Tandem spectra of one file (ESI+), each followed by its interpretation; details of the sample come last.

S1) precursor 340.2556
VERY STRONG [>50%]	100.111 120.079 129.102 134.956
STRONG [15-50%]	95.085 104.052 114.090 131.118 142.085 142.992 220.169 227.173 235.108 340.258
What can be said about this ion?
By mass alone: 100.111 C6H14N+. No formula scored well. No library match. Eluted at 6.0 min.

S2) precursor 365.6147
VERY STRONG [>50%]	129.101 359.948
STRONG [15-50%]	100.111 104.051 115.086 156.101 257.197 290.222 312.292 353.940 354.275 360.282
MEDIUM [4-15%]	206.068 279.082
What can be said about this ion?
By mass alone: 115.086 C5H11N2O+, 100.111 C6H14N+. No formula scored well. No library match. Eluted at 6.3 min.

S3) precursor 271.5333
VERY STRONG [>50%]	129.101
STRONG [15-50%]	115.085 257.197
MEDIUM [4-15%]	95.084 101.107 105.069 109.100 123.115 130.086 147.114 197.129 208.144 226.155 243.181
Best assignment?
No formula scored well. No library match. Eluted at 6.3 min.

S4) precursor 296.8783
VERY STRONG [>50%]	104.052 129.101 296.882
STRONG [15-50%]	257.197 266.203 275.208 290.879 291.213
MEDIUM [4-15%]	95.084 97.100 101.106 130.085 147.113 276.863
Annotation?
No formula scored well. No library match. Eluted at 6.5 min.

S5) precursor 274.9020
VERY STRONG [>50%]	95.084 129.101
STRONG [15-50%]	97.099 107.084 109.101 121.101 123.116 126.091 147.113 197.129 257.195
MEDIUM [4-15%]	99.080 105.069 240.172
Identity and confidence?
No formula scored well. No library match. Eluted at 6.6 min.

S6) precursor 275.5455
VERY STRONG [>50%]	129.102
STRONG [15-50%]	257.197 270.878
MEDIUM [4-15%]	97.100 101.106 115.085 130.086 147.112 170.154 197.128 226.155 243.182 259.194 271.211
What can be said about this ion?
No formula scored well. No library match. Eluted at 5.9 min.

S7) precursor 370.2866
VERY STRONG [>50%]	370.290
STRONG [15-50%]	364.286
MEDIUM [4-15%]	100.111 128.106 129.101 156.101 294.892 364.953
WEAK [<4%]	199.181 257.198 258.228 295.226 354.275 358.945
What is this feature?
By mass alone: 100.111 C6H14N+. No formula scored well. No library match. Eluted at 6.2 min.

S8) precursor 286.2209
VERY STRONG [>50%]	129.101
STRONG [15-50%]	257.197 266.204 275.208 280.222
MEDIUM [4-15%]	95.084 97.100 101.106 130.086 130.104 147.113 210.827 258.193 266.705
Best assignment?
By mass alone: 101.106 C5H13N2+, 97.100 C7H13+. No formula scored well. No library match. Eluted at 6.4 min.

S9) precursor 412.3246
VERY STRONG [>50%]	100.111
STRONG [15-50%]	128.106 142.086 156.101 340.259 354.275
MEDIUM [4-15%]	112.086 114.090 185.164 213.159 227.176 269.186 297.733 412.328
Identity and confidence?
By mass alone: 100.111 C6H14N+. No formula scored well. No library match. Eluted at 6.3 min.

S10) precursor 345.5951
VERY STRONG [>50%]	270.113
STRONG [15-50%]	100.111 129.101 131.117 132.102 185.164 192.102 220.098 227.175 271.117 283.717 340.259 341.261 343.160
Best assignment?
By mass alone: 100.111 C6H14N+. No formula scored well. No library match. Eluted at 6.2 min.

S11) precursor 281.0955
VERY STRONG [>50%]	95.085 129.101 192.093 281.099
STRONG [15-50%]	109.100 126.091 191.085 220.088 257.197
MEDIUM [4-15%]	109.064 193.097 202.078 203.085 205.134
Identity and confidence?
Formula candidates: C13H17N2O3S+ 0.12. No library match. Eluted at 6.5 min.

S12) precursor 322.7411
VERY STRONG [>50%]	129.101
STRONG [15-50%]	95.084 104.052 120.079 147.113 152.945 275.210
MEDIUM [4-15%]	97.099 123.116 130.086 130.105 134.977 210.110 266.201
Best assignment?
By mass alone: 97.099 C7H13+. No formula scored well. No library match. Eluted at 6.3 min.

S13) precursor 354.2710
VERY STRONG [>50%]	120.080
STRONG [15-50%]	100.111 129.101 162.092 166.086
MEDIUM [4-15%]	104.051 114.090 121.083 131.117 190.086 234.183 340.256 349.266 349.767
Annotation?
By mass alone: 100.111 C6H14N+. Formula candidates: C19H36N3O3+ 0.17. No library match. Eluted at 6.4 min.

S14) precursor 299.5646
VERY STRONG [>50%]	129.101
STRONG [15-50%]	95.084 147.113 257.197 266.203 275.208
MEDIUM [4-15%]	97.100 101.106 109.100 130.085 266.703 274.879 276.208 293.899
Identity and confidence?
By mass alone: 97.100 C7H13+. No formula scored well. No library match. Eluted at 6.9 min.

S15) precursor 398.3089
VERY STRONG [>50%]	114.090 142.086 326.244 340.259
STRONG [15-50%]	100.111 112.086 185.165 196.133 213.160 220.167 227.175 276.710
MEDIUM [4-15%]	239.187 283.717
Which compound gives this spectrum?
By mass alone: 100.111 C6H14N+. No formula scored well. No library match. Eluted at 6.1 min.

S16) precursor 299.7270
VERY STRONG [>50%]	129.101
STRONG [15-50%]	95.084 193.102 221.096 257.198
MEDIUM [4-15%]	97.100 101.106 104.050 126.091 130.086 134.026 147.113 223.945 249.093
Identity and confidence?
By mass alone: 97.100 C7H13+. No formula scored well. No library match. Eluted at 7.1 min.

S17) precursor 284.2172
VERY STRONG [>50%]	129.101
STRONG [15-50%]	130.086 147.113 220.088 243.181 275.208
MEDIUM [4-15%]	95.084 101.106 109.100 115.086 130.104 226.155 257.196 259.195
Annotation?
By mass alone: 101.106 C5H13N2+. No formula scored well. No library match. Eluted at 6.3 min.

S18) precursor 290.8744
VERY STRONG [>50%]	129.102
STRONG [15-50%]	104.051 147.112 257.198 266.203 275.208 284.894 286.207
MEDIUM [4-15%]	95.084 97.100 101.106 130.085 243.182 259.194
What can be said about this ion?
No formula scored well. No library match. Eluted at 6.6 min.

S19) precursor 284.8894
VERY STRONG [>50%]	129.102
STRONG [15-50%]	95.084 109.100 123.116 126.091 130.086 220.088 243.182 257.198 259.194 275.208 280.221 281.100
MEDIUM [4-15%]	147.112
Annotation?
No formula scored well. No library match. Eluted at 6.6 min.

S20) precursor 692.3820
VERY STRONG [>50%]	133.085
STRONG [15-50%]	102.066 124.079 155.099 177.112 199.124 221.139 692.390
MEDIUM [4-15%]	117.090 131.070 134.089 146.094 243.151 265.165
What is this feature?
Tentative composition C33H58NO14+. A better scan would help confirm this. Eluted at 6.4 min.

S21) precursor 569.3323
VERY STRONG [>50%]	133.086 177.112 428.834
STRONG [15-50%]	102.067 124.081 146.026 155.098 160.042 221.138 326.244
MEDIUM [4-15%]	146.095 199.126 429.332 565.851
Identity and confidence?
Tentative composition C31H45N4O6+. Another ion of the same compound would help confirm this. Eluted at 6.4 min.

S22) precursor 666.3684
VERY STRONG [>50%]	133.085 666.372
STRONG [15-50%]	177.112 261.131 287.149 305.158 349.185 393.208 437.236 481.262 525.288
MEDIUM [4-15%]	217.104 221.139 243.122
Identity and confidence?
Formula candidates: C31H56NO14+ 0.10. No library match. Eluted at 5.9 min.

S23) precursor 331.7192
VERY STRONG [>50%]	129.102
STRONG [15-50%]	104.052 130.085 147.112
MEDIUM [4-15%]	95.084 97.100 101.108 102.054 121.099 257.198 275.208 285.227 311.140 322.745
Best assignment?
By mass alone: 102.054 C4H8NO2+, 101.108 C5H13N2+, 97.100 C7H13+. No formula scored well. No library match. Eluted at 6.6 min.

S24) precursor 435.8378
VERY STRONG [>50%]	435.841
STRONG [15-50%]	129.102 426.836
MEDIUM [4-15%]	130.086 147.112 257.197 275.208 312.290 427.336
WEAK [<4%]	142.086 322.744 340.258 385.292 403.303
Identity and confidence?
No formula scored well. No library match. Eluted at 6.6 min.

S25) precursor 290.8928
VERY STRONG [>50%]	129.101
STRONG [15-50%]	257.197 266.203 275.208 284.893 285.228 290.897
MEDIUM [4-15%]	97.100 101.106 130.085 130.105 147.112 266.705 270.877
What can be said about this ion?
No formula scored well. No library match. Eluted at 6.6 min.

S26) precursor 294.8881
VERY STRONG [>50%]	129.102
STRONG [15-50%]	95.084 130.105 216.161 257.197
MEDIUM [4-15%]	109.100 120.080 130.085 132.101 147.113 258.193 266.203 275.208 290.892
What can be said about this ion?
No formula scored well. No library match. Eluted at 6.2 min.

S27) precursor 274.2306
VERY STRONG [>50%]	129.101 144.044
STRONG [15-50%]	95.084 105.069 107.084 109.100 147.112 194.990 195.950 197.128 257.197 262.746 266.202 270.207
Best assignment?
No formula scored well. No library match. Eluted at 6.9 min.

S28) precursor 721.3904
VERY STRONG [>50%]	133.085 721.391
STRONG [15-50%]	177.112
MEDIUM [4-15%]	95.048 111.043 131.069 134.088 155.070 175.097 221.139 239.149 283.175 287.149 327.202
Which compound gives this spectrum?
Formula candidates: C42H57O10+ 0.24; C35H61O15+ 0.08. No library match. Eluted at 6.0 min.

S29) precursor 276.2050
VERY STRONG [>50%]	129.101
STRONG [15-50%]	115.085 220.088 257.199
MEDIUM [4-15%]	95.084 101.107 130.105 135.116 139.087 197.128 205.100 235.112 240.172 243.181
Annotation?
By mass alone: 115.085 C5H11N2O+, 101.107 C5H13N2+. No formula scored well. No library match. Eluted at 6.3 min.

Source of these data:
Organism: Photorhabdus or Xenorhabdus
Instrument: impact
Preparation in this study: Bacterial cultures grown in two media, extracted with methanol, analysed by LC-MS/MS on a Bruker impact qTOF.
Sample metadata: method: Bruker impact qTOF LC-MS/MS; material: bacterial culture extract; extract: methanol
Data set: PhotoXeno Thai screen
